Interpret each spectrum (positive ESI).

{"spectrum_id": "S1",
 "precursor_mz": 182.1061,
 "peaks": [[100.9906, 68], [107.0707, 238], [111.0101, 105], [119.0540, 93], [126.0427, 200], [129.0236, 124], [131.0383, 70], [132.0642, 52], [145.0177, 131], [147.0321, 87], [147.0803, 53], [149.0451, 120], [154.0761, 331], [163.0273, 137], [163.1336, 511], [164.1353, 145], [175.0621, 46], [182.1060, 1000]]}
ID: Losses from the precursor: C4H8 to 126.0427. No formula scored well. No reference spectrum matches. Observed at 2.8 min.

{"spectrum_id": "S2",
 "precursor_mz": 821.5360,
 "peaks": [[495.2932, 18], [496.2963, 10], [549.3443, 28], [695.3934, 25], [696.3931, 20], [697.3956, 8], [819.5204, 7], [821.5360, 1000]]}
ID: Ion formula probably C46H77O12+. This ion alone may not settle the call. Observed at 11.0 min.

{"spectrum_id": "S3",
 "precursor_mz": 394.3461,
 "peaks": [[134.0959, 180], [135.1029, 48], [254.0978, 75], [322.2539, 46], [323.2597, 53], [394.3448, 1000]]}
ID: [M+H]+ of C28H43N, probably DODPA, CC(C)(C)CC(C)(C)c1ccc(Nc2ccc(C(C)(C)CC(C)(C)C)cc2)cc1. Confidence 0.77. Observed at 11.0 min.
Structure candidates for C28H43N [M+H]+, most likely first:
0.77 DODPA, CC(C)(C)CC(C)(C)c1ccc(Nc2ccc(C(C)(C)CC(C)(C)C)cc2)cc1
0.07 CCC(C)CC(C)(C)c1ccc(Nc2ccc(C(C)(C)CC(C)(C)C)cc2)cc1
0.03 CCCCCC(C)(C)c1ccc(Nc2ccc(C(C)(C)CCCCC)cc2)cc1
0.13 not listed

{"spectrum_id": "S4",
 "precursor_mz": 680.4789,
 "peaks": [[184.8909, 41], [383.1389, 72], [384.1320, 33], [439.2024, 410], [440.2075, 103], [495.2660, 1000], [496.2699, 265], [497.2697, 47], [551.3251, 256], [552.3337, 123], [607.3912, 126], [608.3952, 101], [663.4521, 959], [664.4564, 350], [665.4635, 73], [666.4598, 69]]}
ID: Losses from the precursor: NH3 to 663.4521. [M+NH4]+ of C42H63O4P, probably Tris(2,4-di-tert-butylphenyl)phosphate, CC(C)(C)c1ccc(OP(=O)(Oc2ccc(C(C)(C)C)cc2C(C)(C)C)Oc2ccc(C(C)(C)C)cc2C(C)(C)C)c(C(C)(C)C)c1. Class: Organic phosphoric acids and derivatives. Confidence 0.84. Observed at 11.3 min.
Structure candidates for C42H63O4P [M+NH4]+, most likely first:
0.84 Tris(2,4-di-tert-butylphenyl)phosphate, CC(C)(C)c1ccc(OP(=O)(Oc2ccc(C(C)(C)C)cc2C(C)(C)C)Oc2ccc(C(C)(C)C)cc2C(C)(C)C)c(C(C)(C)C)c1
0.16 not listed

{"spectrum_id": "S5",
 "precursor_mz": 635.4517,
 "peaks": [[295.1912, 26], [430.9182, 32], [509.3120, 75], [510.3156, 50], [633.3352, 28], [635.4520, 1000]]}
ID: Composition C35H64NaO8+; not identified further. This scan alone may not settle the call. Observed at 12.1 min.

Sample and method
MS platform: maXis
Sample: run type: blank
Data set: Cyanobacteria Plate 32 33 34
